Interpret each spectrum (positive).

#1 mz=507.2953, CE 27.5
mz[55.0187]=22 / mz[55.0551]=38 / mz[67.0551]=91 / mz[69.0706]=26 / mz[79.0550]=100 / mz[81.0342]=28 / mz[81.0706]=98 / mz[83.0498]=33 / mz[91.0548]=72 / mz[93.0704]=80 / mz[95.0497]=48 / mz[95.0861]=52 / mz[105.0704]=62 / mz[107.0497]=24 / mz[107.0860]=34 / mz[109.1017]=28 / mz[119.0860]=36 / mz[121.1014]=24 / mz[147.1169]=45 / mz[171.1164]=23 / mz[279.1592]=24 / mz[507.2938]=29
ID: Ion formula probably C28H43O8+.
Peaks: 507.2938 C28H43O8+ precursor | 279.1592 C16H23O4+ | 171.1164 C13H15+ | 147.1169 C11H15+ | 121.1014 C9H13+ | 119.0860 C9H11+ | 109.1017 C8H13+ | 107.0860 C8H11+ | 107.0497 C7H7O+ | 105.0704 C8H9+ | 95.0861 C7H11+ | 95.0497 C6H7O+ | 93.0704 C7H9+ | 91.0548 C7H7+ | 83.0498 C5H7O+ | 81.0706 C6H9+ | 81.0342 C5H5O+ | 79.0550 C6H7+ | 69.0706 C5H9+ | 67.0551 C5H7+ | 55.0551 C4H7+ | 55.0187 C3H3O+

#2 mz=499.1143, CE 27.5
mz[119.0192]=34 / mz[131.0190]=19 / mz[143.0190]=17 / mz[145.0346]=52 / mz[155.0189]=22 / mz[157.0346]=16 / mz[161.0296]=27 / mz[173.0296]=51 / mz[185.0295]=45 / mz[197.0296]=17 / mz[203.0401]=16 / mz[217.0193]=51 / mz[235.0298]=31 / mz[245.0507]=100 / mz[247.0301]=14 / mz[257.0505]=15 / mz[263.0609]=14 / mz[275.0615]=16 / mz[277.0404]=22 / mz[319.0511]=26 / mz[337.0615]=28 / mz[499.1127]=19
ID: Ranked ion formulas (unconfirmed): C22H24N2NaO8S+ (95% of fragment height). Mass differences fit C6H10O5 to 337.0615, C6H12O6 to 319.0511.

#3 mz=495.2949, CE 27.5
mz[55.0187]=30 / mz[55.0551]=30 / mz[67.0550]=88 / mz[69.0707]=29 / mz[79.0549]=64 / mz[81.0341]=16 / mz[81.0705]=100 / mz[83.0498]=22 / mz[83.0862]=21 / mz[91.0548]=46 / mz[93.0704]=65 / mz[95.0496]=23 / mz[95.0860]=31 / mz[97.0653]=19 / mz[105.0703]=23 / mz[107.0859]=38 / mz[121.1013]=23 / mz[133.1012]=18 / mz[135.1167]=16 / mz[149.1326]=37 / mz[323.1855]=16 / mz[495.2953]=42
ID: Ion formula probably C27H43O8+.
Peaks: 495.2953 C27H43O8+ precursor | 323.1855 C18H27O5+ | 149.1326 C11H17+ | 135.1167 C10H15+ | 133.1012 C10H13+ | 121.1013 C9H13+ | 107.0859 C8H11+ | 105.0703 C8H9+ | 97.0653 C6H9O+ | 95.0860 C7H11+ | 95.0496 C6H7O+ | 93.0704 C7H9+ | 91.0548 C7H7+ | 83.0862 C6H11+ | 83.0498 C5H7O+ | 81.0705 C6H9+ | 81.0341 C5H5O+ | 79.0549 C6H7+ | 69.0707 C5H9+ | 67.0550 C5H7+ | 55.0551 C4H7+ | 55.0187 C3H3O+

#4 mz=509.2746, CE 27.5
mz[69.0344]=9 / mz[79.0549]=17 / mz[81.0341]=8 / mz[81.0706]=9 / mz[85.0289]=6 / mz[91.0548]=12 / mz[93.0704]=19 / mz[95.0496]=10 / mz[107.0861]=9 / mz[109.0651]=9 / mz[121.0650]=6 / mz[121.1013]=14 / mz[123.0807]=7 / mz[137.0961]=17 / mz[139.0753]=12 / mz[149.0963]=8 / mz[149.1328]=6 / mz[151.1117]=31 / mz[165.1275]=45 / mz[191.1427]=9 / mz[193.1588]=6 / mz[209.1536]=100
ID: Ion formula probably C27H41O9+. This spectrum alone may not be enough to confirm it.
Peaks: 209.1536 C13H21O2+ | 193.1588 C13H21O+ | 191.1427 C13H19O+ | 165.1275 C11H17O+ | 151.1117 C10H15O+ | 149.1328 C11H17+ | 149.0963 C10H13O+ | 139.0753 C8H11O2+ | 137.0961 C9H13O+ | 123.0807 C8H11O+ | 121.1013 C9H13+ | 121.0650 C8H9O+ | 109.0651 C7H9O+ | 107.0861 C8H11+ | 95.0496 C6H7O+ | 93.0704 C7H9+ | 91.0548 C7H7+ | 85.0289 C4H5O2+ | 81.0706 C6H9+ | 81.0341 C5H5O+ | 79.0549 C6H7+ | 69.0344 C4H5O+

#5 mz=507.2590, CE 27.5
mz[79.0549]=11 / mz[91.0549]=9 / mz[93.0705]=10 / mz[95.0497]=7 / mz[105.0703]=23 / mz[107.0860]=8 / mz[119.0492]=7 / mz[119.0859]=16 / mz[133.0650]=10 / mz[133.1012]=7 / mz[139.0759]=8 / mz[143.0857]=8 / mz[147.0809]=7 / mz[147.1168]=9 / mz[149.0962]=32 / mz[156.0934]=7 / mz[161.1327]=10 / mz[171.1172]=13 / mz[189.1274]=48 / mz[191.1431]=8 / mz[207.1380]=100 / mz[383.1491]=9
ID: Ion formula probably C27H39O9+.
Peaks: 207.1380 C13H19O2+ | 191.1431 C13H19O+ | 189.1274 C13H17O+ | 171.1172 C13H15+ | 161.1327 C12H17+ | 149.0962 C10H13O+ | 147.1168 C11H15+ | 147.0809 C10H11O+ | 143.0857 C11H11+ | 139.0759 C8H11O2+ | 133.1012 C10H13+ | 133.0650 C9H9O+ | 119.0859 C9H11+ | 119.0492 C8H7O+ | 107.0860 C8H11+ | 105.0703 C8H9+ | 95.0497 C6H7O+ | 93.0705 C7H9+ | 91.0549 C7H7+ | 79.0549 C6H7+

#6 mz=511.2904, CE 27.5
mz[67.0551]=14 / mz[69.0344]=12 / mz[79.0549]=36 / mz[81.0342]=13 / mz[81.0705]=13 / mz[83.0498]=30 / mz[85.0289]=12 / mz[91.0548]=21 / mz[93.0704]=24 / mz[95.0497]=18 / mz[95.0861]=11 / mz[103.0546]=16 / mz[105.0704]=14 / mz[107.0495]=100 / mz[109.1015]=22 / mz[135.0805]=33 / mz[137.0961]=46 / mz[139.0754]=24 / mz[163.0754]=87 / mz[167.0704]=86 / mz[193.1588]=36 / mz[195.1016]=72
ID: Ion formula probably C27H43O9+.
Peaks: 195.1016 C11H15O3+ | 193.1588 C13H21O+ | 167.0704 C9H11O3+ | 163.0754 C10H11O2+ | 139.0754 C8H11O2+ | 137.0961 C9H13O+ | 135.0805 C9H11O+ | 109.1015 C8H13+ | 107.0495 C7H7O+ | 105.0704 C8H9+ | 103.0546 C8H7+ | 95.0861 C7H11+ | 95.0497 C6H7O+ | 93.0704 C7H9+ | 91.0548 C7H7+ | 85.0289 C4H5O2+ | 83.0498 C5H7O+ | 81.0705 C6H9+ | 81.0342 C5H5O+ | 79.0549 C6H7+ | 69.0344 C4H5O+ | 67.0551 C5H7+

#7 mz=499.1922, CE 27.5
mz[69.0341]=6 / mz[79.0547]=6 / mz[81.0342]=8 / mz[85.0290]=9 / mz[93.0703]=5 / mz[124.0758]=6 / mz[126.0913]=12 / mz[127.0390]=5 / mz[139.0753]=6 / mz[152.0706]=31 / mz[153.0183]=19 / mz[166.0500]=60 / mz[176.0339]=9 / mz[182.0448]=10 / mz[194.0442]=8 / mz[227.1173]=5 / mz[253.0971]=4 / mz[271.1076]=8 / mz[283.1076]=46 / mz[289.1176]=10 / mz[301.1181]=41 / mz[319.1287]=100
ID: Ion C22H31N2O11+, likely [M+H]+ of C22H30N2O11; structure open.
Peaks: 319.1287 C16H19N2O5+ | 301.1181 C16H17N2O4+ | 289.1176 C15H17N2O4+ | 271.1076 C15H15N2O3+ | 253.0971 C15H13N2O2+ | 227.1173 C14H15N2O+ | 194.0442 C9H8NO4+ | 182.0448 C8H8NO4+ | 176.0339 C9H6NO3+ | 166.0500 C8H8NO3+ | 153.0183 C7H5O4+ | 152.0706 C8H10NO2+ | 139.0753 C8H11O2+ | 127.0390 C6H7O3+ | 126.0913 C7H12NO+ | 124.0758 C7H10NO+ | 93.0703 C7H9+ | 85.0290 C4H5O2+ | 81.0342 C5H5O+ | 79.0547 C6H7+ | 69.0341 C4H5O+

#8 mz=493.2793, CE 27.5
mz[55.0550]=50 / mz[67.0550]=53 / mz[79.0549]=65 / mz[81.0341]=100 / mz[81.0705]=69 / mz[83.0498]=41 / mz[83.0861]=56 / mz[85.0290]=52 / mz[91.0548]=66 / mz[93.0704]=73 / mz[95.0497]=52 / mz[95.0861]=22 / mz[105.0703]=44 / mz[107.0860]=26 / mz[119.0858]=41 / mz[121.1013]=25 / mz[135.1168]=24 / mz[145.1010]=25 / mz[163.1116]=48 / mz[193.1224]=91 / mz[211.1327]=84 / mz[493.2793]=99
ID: Ion formula probably C27H41O8+.
Peaks: 493.2793 C27H41O8+ precursor | 211.1327 C12H19O3+ | 193.1224 C12H17O2+ | 163.1116 C11H15O+ | 145.1010 C11H13+ | 135.1168 C10H15+ | 121.1013 C9H13+ | 119.0858 C9H11+ | 107.0860 C8H11+ | 105.0703 C8H9+ | 95.0861 C7H11+ | 95.0497 C6H7O+ | 93.0704 C7H9+ | 91.0548 C7H7+ | 85.0290 C4H5O2+ | 83.0861 C6H11+ | 83.0498 C5H7O+ | 81.0705 C6H9+ | 81.0341 C5H5O+ | 79.0549 C6H7+ | 67.0550 C5H7+ | 55.0550 C4H7+

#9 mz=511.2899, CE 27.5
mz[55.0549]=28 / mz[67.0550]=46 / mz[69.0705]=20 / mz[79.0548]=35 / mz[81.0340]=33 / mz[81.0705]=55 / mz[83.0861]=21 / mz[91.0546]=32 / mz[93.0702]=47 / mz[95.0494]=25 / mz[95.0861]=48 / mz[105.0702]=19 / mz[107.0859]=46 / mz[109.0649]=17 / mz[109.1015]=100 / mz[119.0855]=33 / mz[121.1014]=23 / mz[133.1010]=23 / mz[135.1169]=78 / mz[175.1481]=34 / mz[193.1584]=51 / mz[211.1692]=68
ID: Ion formula probably C27H43O9+.
Peaks: 211.1692 C13H23O2+ | 193.1584 C13H21O+ | 175.1481 C13H19+ | 135.1169 C10H15+ | 133.1010 C10H13+ | 121.1014 C9H13+ | 119.0855 C9H11+ | 109.1015 C8H13+ | 109.0649 C7H9O+ | 107.0859 C8H11+ | 105.0702 C8H9+ | 95.0861 C7H11+ | 95.0494 C6H7O+ | 93.0702 C7H9+ | 91.0546 C7H7+ | 83.0861 C6H11+ | 81.0705 C6H9+ | 81.0340 C5H5O+ | 79.0548 C6H7+ | 69.0705 C5H9+ | 67.0550 C5H7+ | 55.0549 C4H7+

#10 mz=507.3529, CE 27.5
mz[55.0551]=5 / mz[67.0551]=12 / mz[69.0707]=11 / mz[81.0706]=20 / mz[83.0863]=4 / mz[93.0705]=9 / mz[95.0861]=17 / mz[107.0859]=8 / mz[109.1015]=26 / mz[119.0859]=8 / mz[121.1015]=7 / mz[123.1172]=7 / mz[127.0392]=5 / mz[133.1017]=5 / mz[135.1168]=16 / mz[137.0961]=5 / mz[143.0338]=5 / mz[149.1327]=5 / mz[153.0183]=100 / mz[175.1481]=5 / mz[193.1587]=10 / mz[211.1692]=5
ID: Fragments with one fitting formula: 149.1327 C11H17+, 137.0961 C9H13O+, 135.1168 C10H15+, 127.0392 C6H7O3+, 123.1172 C9H15+, 121.1015 C9H13+, 119.0859 C9H11+, 109.1015 C8H13+, 107.0859 C8H11+, 95.0861 C7H11+, 93.0705 C7H9+.

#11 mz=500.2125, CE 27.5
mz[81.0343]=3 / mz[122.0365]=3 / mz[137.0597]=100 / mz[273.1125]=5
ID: Tentatively COc1cc(C(CO)C(O)c2ccc(OC3OC(CO)C(O)C(O)C3O)c(OC)c2)ccc1O or a related isomer (C23H30O11, [M+NH4]+).
Peaks: 273.1125 C16H17O4+ | 137.0597 C8H9O2+
Chance of each structure for C23H30O11 [M+NH4]+: Hovetrichoside A, COc1cc(C(CO)C(OC2OC(CO)C(O)C(O)C2O)c2ccc(O)c(OC)c2)ccc1O (12%) | COc1cc(C(CO)C(O)c2ccc(OC3OC(CO)C(O)C(O)C3O)c(OC)c2)ccc1O (11%) | none of these (77%)

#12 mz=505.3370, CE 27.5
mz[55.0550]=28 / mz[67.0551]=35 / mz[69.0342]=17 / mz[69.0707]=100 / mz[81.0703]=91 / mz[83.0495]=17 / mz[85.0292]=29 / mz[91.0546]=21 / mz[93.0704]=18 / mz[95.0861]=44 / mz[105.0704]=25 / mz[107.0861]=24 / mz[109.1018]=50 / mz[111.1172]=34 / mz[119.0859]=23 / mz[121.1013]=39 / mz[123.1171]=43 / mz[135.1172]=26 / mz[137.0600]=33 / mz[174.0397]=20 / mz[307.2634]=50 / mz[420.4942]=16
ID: Fragments with one fitting formula: 174.0397 C6H8NO5+, 137.0600 C8H9O2+, 135.1172 C10H15+, 123.1171 C9H15+, 121.1013 C9H13+, 119.0859 C9H11+, 111.1172 C8H15+, 109.1018 C8H13+, 107.0861 C8H11+, 105.0704 C8H9+, 95.0861 C7H11+, 93.0704 C7H9+, 91.0546 C7H7+, 83.0495 C5H7O+, 81.0703 C6H9+. Often a marker: 91.0546 (benzyl or tropylium); isomers are possible.

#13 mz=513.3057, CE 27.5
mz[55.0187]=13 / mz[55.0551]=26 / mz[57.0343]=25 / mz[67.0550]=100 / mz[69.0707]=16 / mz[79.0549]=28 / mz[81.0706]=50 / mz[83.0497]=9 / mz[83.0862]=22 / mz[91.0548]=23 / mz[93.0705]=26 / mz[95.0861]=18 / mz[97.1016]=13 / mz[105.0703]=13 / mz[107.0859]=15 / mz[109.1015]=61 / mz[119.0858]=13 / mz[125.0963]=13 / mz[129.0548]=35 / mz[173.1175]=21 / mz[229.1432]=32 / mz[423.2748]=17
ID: Ion C27H45O9+, likely [M+H]+ of C27H44O9; structure open.
Peaks: 423.2748 C24H39O6+ (C3H6O3 lost) | 229.1432 C12H21O4+ | 173.1175 C9H17O3+ | 129.0548 C6H9O3+ | 125.0963 C8H13O+ | 119.0858 C9H11+ | 109.1015 C8H13+ | 107.0859 C8H11+ | 105.0703 C8H9+ | 97.1016 C7H13+ | 95.0861 C7H11+ | 93.0705 C7H9+ | 91.0548 C7H7+ | 83.0862 C6H11+ | 83.0497 C5H7O+ | 81.0706 C6H9+ | 79.0549 C6H7+ | 69.0707 C5H9+ | 67.0550 C5H7+ | 57.0343 C3H5O+ | 55.0551 C4H7+ | 55.0187 C3H3O+

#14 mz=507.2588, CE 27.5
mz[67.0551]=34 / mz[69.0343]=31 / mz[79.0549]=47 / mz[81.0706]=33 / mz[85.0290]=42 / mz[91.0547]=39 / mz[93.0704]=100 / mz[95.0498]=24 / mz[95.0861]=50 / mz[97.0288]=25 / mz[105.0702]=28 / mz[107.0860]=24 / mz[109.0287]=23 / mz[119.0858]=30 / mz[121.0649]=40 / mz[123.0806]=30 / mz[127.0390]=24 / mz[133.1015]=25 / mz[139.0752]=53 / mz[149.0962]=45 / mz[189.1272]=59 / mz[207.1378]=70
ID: Ion formula probably C27H39O9+.
Peaks: 207.1378 C13H19O2+ | 189.1272 C13H17O+ | 149.0962 C10H13O+ | 139.0752 C8H11O2+ | 133.1015 C10H13+ | 127.0390 C6H7O3+ | 123.0806 C8H11O+ | 121.0649 C8H9O+ | 119.0858 C9H11+ | 109.0287 C6H5O2+ | 107.0860 C8H11+ | 105.0702 C8H9+ | 97.0288 C5H5O2+ | 95.0861 C7H11+ | 95.0498 C6H7O+ | 93.0704 C7H9+ | 91.0547 C7H7+ | 85.0290 C4H5O2+ | 81.0706 C6H9+ | 79.0549 C6H7+ | 69.0343 C4H5O+ | 67.0551 C5H7+

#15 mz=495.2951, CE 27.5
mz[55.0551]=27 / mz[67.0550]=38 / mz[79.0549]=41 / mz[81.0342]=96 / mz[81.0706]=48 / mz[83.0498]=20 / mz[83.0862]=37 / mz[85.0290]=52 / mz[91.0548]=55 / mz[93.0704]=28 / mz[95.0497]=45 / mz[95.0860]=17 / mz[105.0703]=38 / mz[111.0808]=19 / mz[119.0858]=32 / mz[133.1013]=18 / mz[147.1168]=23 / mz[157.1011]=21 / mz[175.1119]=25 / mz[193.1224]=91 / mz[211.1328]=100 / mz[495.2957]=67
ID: Ion formula probably C27H43O8+.
Peaks: 495.2957 C27H43O8+ precursor | 211.1328 C12H19O3+ | 193.1224 C12H17O2+ | 175.1119 C12H15O+ | 157.1011 C12H13+ | 147.1168 C11H15+ | 133.1013 C10H13+ | 119.0858 C9H11+ | 111.0808 C7H11O+ | 105.0703 C8H9+ | 95.0860 C7H11+ | 95.0497 C6H7O+ | 93.0704 C7H9+ | 91.0548 C7H7+ | 85.0290 C4H5O2+ | 83.0862 C6H11+ | 83.0498 C5H7O+ | 81.0706 C6H9+ | 81.0342 C5H5O+ | 79.0549 C6H7+ | 67.0550 C5H7+ | 55.0551 C4H7+

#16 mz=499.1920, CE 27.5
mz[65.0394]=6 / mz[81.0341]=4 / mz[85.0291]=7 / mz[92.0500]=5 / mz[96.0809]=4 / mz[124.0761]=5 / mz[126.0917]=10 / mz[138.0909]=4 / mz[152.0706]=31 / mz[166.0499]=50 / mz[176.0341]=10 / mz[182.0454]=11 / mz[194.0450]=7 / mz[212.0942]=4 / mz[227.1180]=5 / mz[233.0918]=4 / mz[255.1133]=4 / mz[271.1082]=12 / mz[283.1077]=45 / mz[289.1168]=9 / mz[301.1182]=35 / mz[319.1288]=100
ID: Ion C22H31N2O11+, likely [M+H]+ of C22H30N2O11; structure open.
Peaks: 319.1288 C16H19N2O5+ | 301.1182 C16H17N2O4+ | 271.1082 C15H15N2O3+ | 227.1180 C14H15N2O+ | 194.0450 C9H8NO4+ | 182.0454 C8H8NO4+ | 176.0341 C9H6NO3+ | 166.0499 C8H8NO3+ | 152.0706 C8H10NO2+ | 126.0917 C7H12NO+ | 124.0761 C7H10NO+ | 96.0809 C6H10N+ | 92.0500 C6H6N+ | 85.0291 C4H5O2+ | 65.0394 C5H5+

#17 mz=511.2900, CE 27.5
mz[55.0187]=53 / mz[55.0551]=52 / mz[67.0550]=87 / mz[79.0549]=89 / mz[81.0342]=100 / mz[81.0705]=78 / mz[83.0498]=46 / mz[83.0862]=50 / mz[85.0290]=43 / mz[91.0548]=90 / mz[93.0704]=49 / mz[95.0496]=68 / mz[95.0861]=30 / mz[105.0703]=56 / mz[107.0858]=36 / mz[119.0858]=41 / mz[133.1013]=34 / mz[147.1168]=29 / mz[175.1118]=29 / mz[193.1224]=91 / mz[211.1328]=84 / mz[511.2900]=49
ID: Ion C27H43O9+, likely [M+H]+ of C27H42O9; structure open.
Peaks: 511.2900 C27H43O9+ precursor | 211.1328 C12H19O3+ | 193.1224 C12H17O2+ | 175.1118 C12H15O+ | 147.1168 C11H15+ | 133.1013 C10H13+ | 119.0858 C9H11+ | 107.0858 C8H11+ | 105.0703 C8H9+ | 95.0861 C7H11+ | 95.0496 C6H7O+ | 93.0704 C7H9+ | 91.0548 C7H7+ | 85.0290 C4H5O2+ | 83.0862 C6H11+ | 83.0498 C5H7O+ | 81.0705 C6H9+ | 81.0342 C5H5O+ | 79.0549 C6H7+ | 67.0550 C5H7+ | 55.0551 C4H7+ | 55.0187 C3H3O+

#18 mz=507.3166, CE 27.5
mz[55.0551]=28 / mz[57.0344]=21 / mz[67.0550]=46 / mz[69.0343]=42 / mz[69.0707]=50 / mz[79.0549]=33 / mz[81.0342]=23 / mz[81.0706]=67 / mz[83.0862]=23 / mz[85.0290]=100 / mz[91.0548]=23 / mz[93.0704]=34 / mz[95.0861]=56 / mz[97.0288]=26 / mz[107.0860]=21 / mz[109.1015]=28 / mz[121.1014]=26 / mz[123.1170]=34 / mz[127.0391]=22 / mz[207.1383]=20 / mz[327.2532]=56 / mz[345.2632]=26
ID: Ion formula probably C25H47O10+.
Peaks: 345.2632 C19H37O5+ | 327.2532 C19H35O4+ | 207.1383 C13H19O2+ | 127.0391 C6H7O3+ | 123.1170 C9H15+ | 121.1014 C9H13+ | 109.1015 C8H13+ | 107.0860 C8H11+ | 97.0288 C5H5O2+ | 95.0861 C7H11+ | 93.0704 C7H9+ | 91.0548 C7H7+ | 85.0290 C4H5O2+ | 83.0862 C6H11+ | 81.0706 C6H9+ | 81.0342 C5H5O+ | 79.0549 C6H7+ | 69.0707 C5H9+ | 69.0343 C4H5O+ | 67.0550 C5H7+ | 57.0344 C3H5O+ | 55.0551 C4H7+

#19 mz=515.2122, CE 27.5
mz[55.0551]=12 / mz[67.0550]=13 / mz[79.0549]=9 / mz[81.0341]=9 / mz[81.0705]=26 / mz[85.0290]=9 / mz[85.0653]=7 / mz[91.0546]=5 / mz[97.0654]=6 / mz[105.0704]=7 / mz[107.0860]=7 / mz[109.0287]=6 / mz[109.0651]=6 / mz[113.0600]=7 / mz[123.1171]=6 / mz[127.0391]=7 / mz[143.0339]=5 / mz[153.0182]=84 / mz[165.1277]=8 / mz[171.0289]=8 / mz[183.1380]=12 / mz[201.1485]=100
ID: Ion C24H35O12+, likely [M+H]+ of C24H34O12; structure open.
Peaks: 201.1485 C11H21O3+ | 183.1380 C11H19O2+ | 171.0289 C7H7O5+ | 165.1277 C11H17O+ | 153.0182 C7H5O4+ | 143.0339 C6H7O4+ | 127.0391 C6H7O3+ | 123.1171 C9H15+ | 113.0600 C6H9O2+ | 109.0651 C7H9O+ | 109.0287 C6H5O2+ | 107.0860 C8H11+ | 105.0704 C8H9+ | 97.0654 C6H9O+ | 91.0546 C7H7+ | 85.0653 C5H9O+ | 85.0290 C4H5O2+ | 81.0705 C6H9+ | 81.0341 C5H5O+ | 79.0549 C6H7+ | 67.0550 C5H7+ | 55.0551 C4H7+

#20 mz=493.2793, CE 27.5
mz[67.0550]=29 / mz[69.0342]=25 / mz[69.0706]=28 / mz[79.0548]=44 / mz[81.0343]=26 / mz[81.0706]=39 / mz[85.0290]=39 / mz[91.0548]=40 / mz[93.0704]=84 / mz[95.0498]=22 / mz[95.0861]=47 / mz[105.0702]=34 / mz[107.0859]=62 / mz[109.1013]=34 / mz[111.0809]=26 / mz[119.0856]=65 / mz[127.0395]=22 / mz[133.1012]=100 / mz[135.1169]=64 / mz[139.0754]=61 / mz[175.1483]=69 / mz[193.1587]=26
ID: Ion formula probably C27H41O8+.
Peaks: 193.1587 C13H21O+ | 175.1483 C13H19+ | 139.0754 C8H11O2+ | 135.1169 C10H15+ | 133.1012 C10H13+ | 127.0395 C6H7O3+ | 119.0856 C9H11+ | 111.0809 C7H11O+ | 109.1013 C8H13+ | 107.0859 C8H11+ | 105.0702 C8H9+ | 95.0861 C7H11+ | 95.0498 C6H7O+ | 93.0704 C7H9+ | 91.0548 C7H7+ | 85.0290 C4H5O2+ | 81.0706 C6H9+ | 81.0343 C5H5O+ | 79.0548 C6H7+ | 69.0706 C5H9+ | 69.0342 C4H5O+ | 67.0550 C5H7+

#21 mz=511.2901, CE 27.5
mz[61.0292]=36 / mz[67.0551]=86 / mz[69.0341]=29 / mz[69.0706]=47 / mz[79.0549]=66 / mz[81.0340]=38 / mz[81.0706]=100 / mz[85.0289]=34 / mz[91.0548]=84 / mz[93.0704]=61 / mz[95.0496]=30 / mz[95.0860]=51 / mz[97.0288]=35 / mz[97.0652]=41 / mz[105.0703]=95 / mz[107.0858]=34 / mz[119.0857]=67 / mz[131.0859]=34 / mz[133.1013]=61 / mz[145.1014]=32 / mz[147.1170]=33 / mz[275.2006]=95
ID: Ion formula probably C27H43O9+.
Peaks: 275.2006 C18H27O2+ | 147.1170 C11H15+ | 145.1014 C11H13+ | 133.1013 C10H13+ | 131.0859 C10H11+ | 119.0857 C9H11+ | 107.0858 C8H11+ | 105.0703 C8H9+ | 97.0652 C6H9O+ | 97.0288 C5H5O2+ | 95.0860 C7H11+ | 95.0496 C6H7O+ | 93.0704 C7H9+ | 91.0548 C7H7+ | 85.0289 C4H5O2+ | 81.0706 C6H9+ | 81.0340 C5H5O+ | 79.0549 C6H7+ | 69.0706 C5H9+ | 69.0341 C4H5O+ | 67.0551 C5H7+ | 61.0292 C2H5O2+

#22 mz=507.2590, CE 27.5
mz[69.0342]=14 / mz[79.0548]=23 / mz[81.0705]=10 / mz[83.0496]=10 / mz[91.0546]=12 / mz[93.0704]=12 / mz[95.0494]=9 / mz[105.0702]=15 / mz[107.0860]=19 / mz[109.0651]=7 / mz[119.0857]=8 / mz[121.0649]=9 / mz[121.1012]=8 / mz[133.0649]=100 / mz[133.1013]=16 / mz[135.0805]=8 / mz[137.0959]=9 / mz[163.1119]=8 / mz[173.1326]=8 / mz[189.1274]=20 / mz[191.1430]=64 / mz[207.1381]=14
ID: Ion formula probably C27H39O9+.
Peaks: 207.1381 C13H19O2+ | 191.1430 C13H19O+ | 189.1274 C13H17O+ | 173.1326 C13H17+ | 163.1119 C11H15O+ | 137.0959 C9H13O+ | 135.0805 C9H11O+ | 133.1013 C10H13+ | 133.0649 C9H9O+ | 121.1012 C9H13+ | 121.0649 C8H9O+ | 119.0857 C9H11+ | 109.0651 C7H9O+ | 107.0860 C8H11+ | 105.0702 C8H9+ | 95.0494 C6H7O+ | 93.0704 C7H9+ | 91.0546 C7H7+ | 83.0496 C5H7O+ | 81.0705 C6H9+ | 79.0548 C6H7+ | 69.0342 C4H5O+

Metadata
Species named by the depositors: Triadica sebifera
Instrument: Q Exactive
Study: Reference metabolome of Triadica sebifera, several tissues, redundant spectra removed
